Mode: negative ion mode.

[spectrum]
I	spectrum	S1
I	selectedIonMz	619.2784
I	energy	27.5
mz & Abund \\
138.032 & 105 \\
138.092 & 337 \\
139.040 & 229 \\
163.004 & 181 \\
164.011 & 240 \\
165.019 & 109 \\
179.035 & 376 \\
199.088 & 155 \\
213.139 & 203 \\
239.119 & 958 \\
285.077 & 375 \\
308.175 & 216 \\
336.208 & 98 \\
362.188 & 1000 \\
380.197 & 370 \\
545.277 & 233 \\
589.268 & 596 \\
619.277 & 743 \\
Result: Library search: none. Formula: undetermined. Neutral losses: CH2O to 589.268. Small ions: 139.040 C7H7O3-.

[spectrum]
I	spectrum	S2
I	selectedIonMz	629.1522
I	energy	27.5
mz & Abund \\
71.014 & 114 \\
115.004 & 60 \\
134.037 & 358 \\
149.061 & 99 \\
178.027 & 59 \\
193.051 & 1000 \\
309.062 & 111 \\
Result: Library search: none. Candidate ion formulas, none certain: C30H29O15- (100% of fragment height). The first would be C30H30O15 as [M-H]-. Small ions: 115.004 C4H3O4-, 71.014 C3H3O2-.

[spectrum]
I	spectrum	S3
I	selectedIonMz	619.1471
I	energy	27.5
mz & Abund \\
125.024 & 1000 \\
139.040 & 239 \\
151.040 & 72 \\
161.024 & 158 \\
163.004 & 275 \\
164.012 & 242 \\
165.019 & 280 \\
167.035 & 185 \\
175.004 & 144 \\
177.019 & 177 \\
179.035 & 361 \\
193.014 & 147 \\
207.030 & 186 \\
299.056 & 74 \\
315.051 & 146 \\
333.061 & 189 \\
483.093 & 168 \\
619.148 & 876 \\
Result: Tentative composition C32H27O13-.

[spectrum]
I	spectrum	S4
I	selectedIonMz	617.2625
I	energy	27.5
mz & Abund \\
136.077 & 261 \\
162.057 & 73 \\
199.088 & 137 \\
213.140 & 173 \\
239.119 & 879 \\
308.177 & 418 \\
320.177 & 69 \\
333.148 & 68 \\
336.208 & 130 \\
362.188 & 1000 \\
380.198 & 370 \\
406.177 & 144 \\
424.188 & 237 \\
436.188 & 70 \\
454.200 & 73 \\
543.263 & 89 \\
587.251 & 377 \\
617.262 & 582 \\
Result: Likely formula C33H38N4O8 ([M-H]-, ion C33H37N4O8-).

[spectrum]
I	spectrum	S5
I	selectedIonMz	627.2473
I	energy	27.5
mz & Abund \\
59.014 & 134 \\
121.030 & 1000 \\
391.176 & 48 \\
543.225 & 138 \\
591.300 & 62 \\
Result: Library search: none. Candidate ion formulas, none certain: C30H43O12S- (75% of fragment height). Small ions: 59.014 C2H3O2-.

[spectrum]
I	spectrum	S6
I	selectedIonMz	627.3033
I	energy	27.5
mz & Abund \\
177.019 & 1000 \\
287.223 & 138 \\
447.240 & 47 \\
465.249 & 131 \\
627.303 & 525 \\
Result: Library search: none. Candidate ion formulas, none certain: C31H47O13- (87% of fragment height); C32H43N4O9- (90% of fragment height).

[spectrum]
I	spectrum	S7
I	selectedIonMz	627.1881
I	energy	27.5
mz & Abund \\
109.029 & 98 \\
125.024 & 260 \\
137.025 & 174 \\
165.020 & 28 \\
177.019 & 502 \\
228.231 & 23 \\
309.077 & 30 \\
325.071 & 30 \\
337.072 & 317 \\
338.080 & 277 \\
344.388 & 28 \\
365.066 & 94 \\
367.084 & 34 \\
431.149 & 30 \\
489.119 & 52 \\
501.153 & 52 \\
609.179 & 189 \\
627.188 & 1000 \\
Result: Tentative composition C35H31O11-.

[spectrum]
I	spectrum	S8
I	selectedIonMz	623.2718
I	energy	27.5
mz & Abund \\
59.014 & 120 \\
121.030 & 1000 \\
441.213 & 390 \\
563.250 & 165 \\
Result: Likely formula C29H40O11 ([M+CH3COO]-, ion C31H43O13-). Class: Prenol lipids.

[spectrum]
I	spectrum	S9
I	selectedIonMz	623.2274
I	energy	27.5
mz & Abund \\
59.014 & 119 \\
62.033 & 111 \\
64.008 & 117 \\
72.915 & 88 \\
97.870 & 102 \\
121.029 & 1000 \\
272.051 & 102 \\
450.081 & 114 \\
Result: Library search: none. Formula: undetermined. Small ions: 121.029 C7H5O2-, 59.014 C2H3O2-.

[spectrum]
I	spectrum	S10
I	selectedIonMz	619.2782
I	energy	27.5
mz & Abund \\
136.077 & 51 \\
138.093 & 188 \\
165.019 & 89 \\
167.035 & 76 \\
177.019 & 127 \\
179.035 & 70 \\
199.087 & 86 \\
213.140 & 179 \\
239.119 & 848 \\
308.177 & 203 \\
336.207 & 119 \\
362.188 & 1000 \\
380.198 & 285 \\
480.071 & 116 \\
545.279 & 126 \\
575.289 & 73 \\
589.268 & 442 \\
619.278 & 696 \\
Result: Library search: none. Formula: undetermined. Neutral losses: CH2O to 589.268, C2H2O3 to 545.279. Small ions: 165.019 C8H5O4-, 138.093 C8H12NO-, 136.077 C8H10NO-.

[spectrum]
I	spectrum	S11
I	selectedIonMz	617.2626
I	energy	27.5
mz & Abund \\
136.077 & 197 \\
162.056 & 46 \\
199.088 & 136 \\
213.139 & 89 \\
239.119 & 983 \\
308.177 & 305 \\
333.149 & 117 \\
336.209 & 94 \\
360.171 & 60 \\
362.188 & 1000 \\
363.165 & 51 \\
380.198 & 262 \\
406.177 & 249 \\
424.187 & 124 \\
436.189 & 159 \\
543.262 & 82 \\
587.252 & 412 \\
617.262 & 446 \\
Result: Likely formula C33H38N4O8 ([M-H]-, ion C33H37N4O8-).

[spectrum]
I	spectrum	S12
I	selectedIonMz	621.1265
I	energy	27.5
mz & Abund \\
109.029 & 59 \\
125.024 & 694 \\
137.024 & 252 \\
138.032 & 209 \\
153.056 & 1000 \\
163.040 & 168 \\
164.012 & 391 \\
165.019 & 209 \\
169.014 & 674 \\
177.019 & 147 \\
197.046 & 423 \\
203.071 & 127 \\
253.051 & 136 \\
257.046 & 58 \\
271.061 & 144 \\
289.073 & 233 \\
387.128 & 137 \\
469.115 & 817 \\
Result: Tentative composition C31H25O14-.

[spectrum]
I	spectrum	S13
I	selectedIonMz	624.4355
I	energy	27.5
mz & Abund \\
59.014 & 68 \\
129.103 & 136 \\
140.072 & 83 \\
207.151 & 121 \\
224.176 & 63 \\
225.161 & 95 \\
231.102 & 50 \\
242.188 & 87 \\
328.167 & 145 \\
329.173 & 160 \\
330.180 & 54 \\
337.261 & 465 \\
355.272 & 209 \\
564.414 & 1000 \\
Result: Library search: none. Candidate ion formulas, none certain: C32H58N5O7- (96% of fragment height). Neutral losses: C2H4O2 to 564.414. Small ions: 140.072 C7H10NO2-, 129.103 C6H13N2O-, 59.014 C2H3O2-.

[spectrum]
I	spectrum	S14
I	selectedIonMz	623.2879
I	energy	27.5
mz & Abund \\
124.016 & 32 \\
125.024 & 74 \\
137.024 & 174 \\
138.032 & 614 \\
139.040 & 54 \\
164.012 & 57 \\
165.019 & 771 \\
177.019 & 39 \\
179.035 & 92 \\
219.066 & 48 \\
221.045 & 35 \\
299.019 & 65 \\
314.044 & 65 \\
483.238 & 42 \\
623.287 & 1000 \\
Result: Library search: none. Candidate ion formulas, none certain: C35H43O10- (97% of fragment height); C36H39N4O6- (97% of fragment height). Small ions: 165.019 C8H5O4-, 139.040 C7H7O3-, 125.024 C6H5O3-.

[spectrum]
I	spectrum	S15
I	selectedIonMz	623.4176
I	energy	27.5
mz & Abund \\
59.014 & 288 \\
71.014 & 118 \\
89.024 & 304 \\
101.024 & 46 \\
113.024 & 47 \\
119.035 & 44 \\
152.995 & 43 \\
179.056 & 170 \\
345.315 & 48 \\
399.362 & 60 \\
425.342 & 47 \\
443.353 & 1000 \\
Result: Likely formula C35H60O9 ([M-H]-, ion C35H59O9-).

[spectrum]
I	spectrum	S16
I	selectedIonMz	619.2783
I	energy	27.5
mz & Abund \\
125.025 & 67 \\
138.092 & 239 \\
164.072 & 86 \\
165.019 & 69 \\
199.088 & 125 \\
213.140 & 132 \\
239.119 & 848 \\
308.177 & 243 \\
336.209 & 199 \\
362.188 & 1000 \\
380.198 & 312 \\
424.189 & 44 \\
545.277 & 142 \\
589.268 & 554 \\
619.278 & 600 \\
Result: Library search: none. Formula: undetermined. Neutral losses: CH2O to 589.268, C2H2O3 to 545.277. Small ions: 165.019 C8H5O4-, 138.092 C8H12NO-, 125.025 C6H5O3-.

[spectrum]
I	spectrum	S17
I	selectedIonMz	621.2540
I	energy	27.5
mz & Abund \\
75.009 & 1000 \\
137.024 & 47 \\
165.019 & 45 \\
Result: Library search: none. Candidate ion formulas, none certain: C31H41O13- (76% of fragment height). Small ions: 75.009 C2H3O3-.

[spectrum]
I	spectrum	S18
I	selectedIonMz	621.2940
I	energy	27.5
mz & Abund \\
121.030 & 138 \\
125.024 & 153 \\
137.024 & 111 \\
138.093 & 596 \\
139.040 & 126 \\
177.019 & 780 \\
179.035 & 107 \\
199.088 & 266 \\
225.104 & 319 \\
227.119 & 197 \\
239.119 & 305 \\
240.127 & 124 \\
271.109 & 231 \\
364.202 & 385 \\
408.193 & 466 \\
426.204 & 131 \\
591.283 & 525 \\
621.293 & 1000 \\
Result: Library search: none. Formula: undetermined. Neutral losses: CH2O to 591.283. Small ions: 139.040 C7H7O3-, 138.093 C8H12NO-, 125.024 C6H5O3-.

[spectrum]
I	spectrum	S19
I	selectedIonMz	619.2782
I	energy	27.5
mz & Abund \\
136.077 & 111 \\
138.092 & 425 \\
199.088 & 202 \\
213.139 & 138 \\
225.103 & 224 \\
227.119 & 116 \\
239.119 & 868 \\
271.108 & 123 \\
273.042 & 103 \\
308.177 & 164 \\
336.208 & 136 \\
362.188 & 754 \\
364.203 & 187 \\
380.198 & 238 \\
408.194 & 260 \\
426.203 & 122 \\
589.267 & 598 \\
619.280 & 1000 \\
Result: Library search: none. Formula: undetermined. Neutral losses: CH2O to 589.267. Small ions: 138.092 C8H12NO-, 136.077 C8H10NO-.

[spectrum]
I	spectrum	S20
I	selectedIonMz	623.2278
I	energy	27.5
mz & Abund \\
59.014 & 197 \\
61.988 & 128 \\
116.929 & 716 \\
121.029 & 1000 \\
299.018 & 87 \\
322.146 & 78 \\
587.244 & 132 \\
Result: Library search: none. Formula: undetermined. Small ions: 121.029 C7H5O2-, 59.014 C2H3O2-.

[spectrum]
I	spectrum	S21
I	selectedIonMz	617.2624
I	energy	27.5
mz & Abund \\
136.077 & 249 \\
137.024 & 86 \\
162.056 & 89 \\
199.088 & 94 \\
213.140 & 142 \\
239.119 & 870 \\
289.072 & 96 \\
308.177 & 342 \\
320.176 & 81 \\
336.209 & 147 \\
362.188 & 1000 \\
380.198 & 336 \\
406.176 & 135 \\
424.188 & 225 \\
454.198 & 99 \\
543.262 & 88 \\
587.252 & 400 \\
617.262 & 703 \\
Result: Likely formula C33H38N4O8 ([M-H]-, ion C33H37N4O8-).

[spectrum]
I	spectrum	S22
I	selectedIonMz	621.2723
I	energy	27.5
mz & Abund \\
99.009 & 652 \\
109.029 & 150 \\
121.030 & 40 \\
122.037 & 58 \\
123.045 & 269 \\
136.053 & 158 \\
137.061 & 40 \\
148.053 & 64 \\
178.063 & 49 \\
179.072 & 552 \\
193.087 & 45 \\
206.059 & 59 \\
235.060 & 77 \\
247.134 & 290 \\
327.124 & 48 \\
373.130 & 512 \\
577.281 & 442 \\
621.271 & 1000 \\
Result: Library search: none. Formula: undetermined. Small ions: 137.061 C8H9O2-, 123.045 C7H7O2-, 109.029 C6H5O2-, 99.009 C4H3O3-.

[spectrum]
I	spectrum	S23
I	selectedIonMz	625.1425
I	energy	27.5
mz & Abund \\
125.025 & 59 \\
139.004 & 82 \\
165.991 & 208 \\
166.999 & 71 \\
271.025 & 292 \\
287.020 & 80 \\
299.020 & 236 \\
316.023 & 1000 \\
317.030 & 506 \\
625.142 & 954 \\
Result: Tentatively myricetin 3-O-[beta-glucosyl-(1->2)-rhamnoside], CC1OC(Oc2c(-c3cc(O)c(O)c(O)c3)oc3cc(O)cc(O)c3c2=O)C(OC2OC(CO)C(O)C(O)C2O)C(O)C1O or a related isomer (C27H30O17, [M-H]-).
Structure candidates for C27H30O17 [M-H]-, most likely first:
- myricetin 3-O-[beta-glucosyl-(1->2)-rhamnoside], CC1OC(Oc2c(-c3cc(O)c(O)c(O)c3)oc3cc(O)cc(O)c3c2=O)C(OC2OC(CO)C(O)C(O)C2O)C(O)C1O, p=0.22
- myricetin-3-rutinoside, CC1OC(OCC2OC(Oc3c(-c4cc(O)c(O)c(O)c4)oc4cc(O)cc(O)c4c3=O)C(O)C(O)C2O)C(O)C(O)C1O, p=0.13
- CC1OC(Oc2c(-c3cc(O)c(O)c(O)c3)oc3cc(O)cc(O)c3c2=O)C(O)C(OC2OC(CO)C(O)C(O)C2O)C1O, p=0.05
- other, p=0.60

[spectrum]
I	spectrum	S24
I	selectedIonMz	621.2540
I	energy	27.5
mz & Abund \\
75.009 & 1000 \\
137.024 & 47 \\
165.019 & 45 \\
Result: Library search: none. Candidate ion formulas, none certain: C31H41O13- (76% of fragment height). Small ions: 75.009 C2H3O3-.

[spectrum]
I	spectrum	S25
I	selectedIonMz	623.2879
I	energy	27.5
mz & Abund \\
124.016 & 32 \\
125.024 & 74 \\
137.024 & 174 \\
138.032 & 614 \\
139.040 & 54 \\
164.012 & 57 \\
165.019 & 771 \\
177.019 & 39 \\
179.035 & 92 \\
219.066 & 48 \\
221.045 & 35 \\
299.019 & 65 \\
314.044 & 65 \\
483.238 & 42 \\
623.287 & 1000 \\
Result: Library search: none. Candidate ion formulas, none certain: C35H43O10- (97% of fragment height); C36H39N4O6- (97% of fragment height). Small ions: 165.019 C8H5O4-, 139.040 C7H7O3-, 125.024 C6H5O3-.

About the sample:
Species named by the depositors: Taxus wallichiana var. chinensis
Instrument: Q Exactive
Title: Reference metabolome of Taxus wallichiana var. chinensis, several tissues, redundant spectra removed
